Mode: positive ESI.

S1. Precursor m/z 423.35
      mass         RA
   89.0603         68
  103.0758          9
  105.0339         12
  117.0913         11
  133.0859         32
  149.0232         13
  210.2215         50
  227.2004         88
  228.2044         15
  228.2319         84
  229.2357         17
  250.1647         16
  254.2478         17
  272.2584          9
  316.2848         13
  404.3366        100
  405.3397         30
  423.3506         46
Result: Fragments with one fitting formula: 117.0913 C6H13O2+, 103.0758 C5H11O2+, 89.0603 C4H9O2+. Possible markers: 89.0603 (polyethylene glycol unit). RT 1455 s.

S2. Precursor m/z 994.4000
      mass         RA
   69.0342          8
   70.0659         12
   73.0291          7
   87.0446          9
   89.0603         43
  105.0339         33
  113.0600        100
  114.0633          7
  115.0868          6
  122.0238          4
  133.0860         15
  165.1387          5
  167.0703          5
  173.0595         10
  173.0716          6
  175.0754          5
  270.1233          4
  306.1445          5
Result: Fragments with one fitting formula: 113.0600 C6H9O2+, 89.0603 C4H9O2+, 87.0446 C4H7O2+, 70.0659 C4H8N+, 69.0342 C4H5O+. Possible markers: 89.0603 (polyethylene glycol unit). RT 1448 s.

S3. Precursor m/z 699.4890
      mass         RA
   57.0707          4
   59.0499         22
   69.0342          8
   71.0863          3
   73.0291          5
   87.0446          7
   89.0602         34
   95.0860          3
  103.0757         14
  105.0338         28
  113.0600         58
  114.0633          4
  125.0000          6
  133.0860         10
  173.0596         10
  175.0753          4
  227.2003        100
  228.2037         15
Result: Fragments with one fitting formula: 113.0600 C6H9O2+, 103.0757 C5H11O2+, 89.0602 C4H9O2+, 69.0342 C4H5O+, 59.0499 C3H7O+. Possible markers: 89.0602 (polyethylene glycol unit). RT 1454 s.

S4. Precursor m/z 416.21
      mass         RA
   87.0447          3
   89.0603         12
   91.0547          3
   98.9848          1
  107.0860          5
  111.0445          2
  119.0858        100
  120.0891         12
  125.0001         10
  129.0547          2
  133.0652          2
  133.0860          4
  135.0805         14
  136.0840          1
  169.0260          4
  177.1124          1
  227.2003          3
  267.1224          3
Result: Fragments with one fitting formula: 119.0858 C9H11+, 107.0860 C8H11+, 89.0603 C4H9O2+. RT 1453 s.

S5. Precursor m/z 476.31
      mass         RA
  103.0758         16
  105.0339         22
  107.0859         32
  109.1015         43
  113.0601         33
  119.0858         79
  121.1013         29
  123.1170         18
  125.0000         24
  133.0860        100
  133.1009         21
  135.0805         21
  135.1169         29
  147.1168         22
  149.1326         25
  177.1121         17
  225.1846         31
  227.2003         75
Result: Fragments with one fitting formula: 121.1013 C9H13+, 119.0858 C9H11+, 113.0601 C6H9O2+, 109.1015 C8H13+, 107.0859 C8H11+. RT 1456 s.

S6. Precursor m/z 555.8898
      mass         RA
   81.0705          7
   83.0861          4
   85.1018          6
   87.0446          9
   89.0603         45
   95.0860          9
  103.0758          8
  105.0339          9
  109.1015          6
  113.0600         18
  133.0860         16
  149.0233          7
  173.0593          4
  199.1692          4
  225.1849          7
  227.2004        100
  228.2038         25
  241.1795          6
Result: Fragments with one fitting formula: 113.0600 C6H9O2+, 103.0758 C5H11O2+, 95.0860 C7H11+, 89.0603 C4H9O2+, 87.0446 C4H7O2+. Possible markers: 89.0603 (polyethylene glycol unit). RT 1457 s.

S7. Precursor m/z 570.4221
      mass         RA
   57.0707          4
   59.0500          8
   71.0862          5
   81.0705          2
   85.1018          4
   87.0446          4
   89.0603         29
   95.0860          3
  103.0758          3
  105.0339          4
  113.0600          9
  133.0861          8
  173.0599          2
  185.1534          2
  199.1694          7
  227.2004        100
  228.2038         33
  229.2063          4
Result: Fragments with one fitting formula: 113.0600 C6H9O2+, 89.0603 C4H9O2+, 59.0500 C3H7O+. Possible markers: 89.0603 (polyethylene glycol unit). RT 1458 s.

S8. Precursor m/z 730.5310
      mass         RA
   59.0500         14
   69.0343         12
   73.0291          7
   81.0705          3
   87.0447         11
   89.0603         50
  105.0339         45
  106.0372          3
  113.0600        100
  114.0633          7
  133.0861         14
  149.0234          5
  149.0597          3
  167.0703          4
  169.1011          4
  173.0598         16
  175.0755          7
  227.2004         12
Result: Fragments with one fitting formula: 113.0600 C6H9O2+, 89.0603 C4H9O2+, 87.0447 C4H7O2+, 69.0343 C4H5O+, 59.0500 C3H7O+. Possible markers: 89.0603 (polyethylene glycol unit). RT 1452 s.

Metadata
Species: Theonella swinhoei
MS platform: Q Exactive
Preparation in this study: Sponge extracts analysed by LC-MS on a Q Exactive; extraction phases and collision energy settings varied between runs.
Project: Theonella swinhoei (white chemotype)
